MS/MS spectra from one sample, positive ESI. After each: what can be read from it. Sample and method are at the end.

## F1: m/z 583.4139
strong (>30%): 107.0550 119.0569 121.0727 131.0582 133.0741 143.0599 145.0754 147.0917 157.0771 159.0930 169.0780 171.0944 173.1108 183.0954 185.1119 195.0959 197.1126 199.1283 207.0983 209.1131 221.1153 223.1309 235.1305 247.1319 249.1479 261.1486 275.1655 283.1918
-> Small ions: 147.0917 C9H11N2+, 143.0599 C9H7N2+. Eluted at 8.2 min.

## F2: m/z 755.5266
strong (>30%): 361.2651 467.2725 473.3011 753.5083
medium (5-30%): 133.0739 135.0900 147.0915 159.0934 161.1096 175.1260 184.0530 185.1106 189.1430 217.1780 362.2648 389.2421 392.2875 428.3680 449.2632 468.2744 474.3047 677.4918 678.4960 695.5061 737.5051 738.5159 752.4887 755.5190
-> Small ions: 147.0915 C9H11N2+. Eluted at 7.7 min.

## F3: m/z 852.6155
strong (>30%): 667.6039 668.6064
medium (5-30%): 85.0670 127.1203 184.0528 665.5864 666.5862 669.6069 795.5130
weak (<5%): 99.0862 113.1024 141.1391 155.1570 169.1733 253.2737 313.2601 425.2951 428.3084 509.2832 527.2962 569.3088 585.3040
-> Tentative composition C48H87NO9P+. Eluted at 8.4 min.

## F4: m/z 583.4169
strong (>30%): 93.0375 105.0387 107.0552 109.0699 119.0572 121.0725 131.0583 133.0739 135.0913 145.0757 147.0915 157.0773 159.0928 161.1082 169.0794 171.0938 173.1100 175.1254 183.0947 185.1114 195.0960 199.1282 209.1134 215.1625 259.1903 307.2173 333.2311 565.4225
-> Small ions: 147.0915 C9H11N2+, 145.0757 C9H9N2+, 135.0913 C8H11N2+. Eluted at 8.5 min.

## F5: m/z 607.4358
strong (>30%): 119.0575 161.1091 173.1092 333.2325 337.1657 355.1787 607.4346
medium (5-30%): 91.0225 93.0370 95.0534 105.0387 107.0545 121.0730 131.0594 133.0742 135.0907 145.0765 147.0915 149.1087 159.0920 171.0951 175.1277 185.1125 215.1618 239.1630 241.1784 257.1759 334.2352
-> Small ions: 159.0920 C10H11N2+, 147.0915 C9H11N2+, 145.0765 C9H9N2+. Commonly read as 159.0920 (tryptophan immonium), though other structures fit. Eluted at 8.5 min.

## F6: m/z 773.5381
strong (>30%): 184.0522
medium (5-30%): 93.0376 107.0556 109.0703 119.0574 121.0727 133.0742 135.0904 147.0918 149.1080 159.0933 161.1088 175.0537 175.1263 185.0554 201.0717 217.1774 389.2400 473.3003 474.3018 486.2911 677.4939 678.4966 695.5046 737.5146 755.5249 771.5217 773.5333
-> Small ions: 147.0918 C9H11N2+. Eluted at 7.8 min.

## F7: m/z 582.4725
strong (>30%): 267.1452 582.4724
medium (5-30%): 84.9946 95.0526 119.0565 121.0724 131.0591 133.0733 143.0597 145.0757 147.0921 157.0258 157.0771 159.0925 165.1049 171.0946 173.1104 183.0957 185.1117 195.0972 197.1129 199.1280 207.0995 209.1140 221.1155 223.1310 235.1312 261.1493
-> Small ions: 147.0921 C9H11N2+, 145.0757 C9H9N2+. Eluted at 8.1 min.

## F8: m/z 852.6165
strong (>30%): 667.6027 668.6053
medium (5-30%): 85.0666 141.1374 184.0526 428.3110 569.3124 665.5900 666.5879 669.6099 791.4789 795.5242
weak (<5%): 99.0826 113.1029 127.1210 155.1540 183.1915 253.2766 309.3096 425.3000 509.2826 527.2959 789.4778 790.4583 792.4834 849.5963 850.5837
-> Tentative composition C48H87NO9P+. Eluted at 8.4 min.

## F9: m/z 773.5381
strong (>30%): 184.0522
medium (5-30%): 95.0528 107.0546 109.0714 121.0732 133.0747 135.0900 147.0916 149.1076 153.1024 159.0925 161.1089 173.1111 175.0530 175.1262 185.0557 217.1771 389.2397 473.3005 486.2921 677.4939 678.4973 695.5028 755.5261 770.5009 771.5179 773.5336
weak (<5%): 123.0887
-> Small ions: 153.1024 C8H13N2O+, 149.1076 C9H13N2+, 147.0916 C9H11N2+. Eluted at 7.7 min.

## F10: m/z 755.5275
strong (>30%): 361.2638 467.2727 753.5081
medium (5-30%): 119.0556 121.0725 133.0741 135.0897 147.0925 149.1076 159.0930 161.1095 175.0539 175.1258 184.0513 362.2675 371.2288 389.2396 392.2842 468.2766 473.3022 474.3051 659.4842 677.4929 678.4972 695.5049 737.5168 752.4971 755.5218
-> Precursor loses H2O to 737.5168, C2H4O2 to 695.5049. Small ions: 149.1076 C9H13N2+. Eluted at 7.8 min.

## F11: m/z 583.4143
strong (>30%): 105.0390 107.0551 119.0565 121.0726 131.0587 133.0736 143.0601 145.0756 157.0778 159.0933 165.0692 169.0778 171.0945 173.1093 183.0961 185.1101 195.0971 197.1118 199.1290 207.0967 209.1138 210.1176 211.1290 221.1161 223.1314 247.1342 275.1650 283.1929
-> Small ions: 145.0756 C9H9N2+, 143.0601 C9H7N2+. Eluted at 8.5 min.

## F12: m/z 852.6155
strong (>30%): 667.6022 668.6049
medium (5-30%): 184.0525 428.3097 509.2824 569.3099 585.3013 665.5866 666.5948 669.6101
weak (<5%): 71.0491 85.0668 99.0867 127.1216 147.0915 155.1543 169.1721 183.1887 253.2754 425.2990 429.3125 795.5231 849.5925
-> Assigned ions: 667.6022 C45H79O3+, 666.5948 C41H81NO3P+, 665.5866 C45H77O3+. Tentative composition C48H87NO9P+. Eluted at 8.3 min.

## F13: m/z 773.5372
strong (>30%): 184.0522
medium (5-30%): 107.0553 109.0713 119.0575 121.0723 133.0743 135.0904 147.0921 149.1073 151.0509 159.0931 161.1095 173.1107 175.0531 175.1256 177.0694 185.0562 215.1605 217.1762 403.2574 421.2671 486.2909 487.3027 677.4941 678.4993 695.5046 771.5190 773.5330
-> Small ions: 149.1073 C9H13N2+, 147.0921 C9H11N2+. Eluted at 7.7 min.

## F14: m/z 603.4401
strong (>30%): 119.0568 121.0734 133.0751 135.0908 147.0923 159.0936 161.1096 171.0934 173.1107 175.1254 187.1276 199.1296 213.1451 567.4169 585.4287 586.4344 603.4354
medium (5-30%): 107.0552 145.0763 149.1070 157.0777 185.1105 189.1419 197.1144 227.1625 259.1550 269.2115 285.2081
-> Precursor loses H2O to 585.4287, 2 H2O to 567.4169. Small ions: 149.1070 C9H13N2+, 145.0763 C9H9N2+. Eluted at 8.3 min.

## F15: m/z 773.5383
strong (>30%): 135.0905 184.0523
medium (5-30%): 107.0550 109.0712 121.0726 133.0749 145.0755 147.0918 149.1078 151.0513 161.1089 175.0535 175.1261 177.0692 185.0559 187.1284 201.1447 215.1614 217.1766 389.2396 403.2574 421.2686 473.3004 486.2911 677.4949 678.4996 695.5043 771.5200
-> Small ions: 149.1078 C9H13N2+, 147.0918 C9H11N2+. Eluted at 7.7 min.

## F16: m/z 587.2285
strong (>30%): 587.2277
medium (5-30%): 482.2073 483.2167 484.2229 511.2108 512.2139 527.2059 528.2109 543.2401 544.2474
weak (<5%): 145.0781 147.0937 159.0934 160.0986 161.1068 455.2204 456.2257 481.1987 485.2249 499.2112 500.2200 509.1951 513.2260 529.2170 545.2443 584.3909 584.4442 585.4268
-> Precursor loses C2H4O2 to 527.2059, C2H2O3 to 513.2260. Small ions: 161.1068 C10H13N2+. Eluted at 7.7 min.

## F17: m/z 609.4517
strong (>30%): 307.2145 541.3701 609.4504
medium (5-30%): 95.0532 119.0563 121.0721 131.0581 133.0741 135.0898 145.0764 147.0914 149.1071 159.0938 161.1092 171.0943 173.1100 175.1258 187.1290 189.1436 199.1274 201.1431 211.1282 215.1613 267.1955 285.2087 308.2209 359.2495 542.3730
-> Small ions: 149.1071 C9H13N2+, 147.0914 C9H11N2+, 145.0764 C9H9N2+. Eluted at 8.0 min.

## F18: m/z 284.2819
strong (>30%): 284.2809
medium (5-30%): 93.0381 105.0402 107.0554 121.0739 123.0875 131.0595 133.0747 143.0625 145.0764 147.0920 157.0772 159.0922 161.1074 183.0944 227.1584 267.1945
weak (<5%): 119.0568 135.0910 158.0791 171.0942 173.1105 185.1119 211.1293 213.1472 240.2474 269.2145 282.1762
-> Unassigned. Eluted at 8.0 min.

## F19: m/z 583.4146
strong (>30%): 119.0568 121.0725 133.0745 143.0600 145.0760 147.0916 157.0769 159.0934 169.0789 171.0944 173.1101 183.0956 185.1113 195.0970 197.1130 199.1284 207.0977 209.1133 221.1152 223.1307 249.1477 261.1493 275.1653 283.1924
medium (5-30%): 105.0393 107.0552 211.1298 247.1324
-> Small ions: 147.0916 C9H11N2+, 145.0760 C9H9N2+, 143.0600 C9H7N2+. Eluted at 8.2 min.

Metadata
Organism or sample type: Lobophytum sp.
MS platform: maXis
Material: soft coral extract
Title: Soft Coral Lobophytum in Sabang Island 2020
Tags: Soft Coral, Diterpene, Cembranoids
MassIVE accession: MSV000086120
